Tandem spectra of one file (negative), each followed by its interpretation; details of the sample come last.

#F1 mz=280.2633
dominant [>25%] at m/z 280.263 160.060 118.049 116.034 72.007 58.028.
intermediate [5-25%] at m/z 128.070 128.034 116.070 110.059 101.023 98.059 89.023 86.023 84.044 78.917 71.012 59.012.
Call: Best ion formula, uncertain: C18H34NO-. A better scan would help confirm this. Some main peaks are unassigned, so the spectrum may be mixed. tR 6.6 min. Energy setting: 35.

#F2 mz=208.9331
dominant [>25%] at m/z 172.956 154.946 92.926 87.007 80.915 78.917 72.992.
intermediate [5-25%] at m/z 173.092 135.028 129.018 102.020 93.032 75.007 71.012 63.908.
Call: Precursor loses HCl to 172.956. Formula: undetermined. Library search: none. tR 6.6 min. Energy setting: 35.

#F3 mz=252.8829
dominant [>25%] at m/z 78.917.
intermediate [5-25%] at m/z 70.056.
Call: Likely inorganic or metal-containing ion. Confidence 0.80. tR 6.7 min. Energy setting: 35.

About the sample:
Sample origin: Mus musculus
Acquired on: Thermo Q Exactive Orbitrap
Study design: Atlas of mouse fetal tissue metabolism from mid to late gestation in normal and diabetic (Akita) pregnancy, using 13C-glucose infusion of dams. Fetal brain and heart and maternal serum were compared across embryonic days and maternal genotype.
This injection: time: embryonic day 12; material: maternal serum; treatment: 13C-glucose infusion of dam for 3 hours; genotype: Akita diabetic dam; health: diabetic pregnancy (hyperglycemic)
Title: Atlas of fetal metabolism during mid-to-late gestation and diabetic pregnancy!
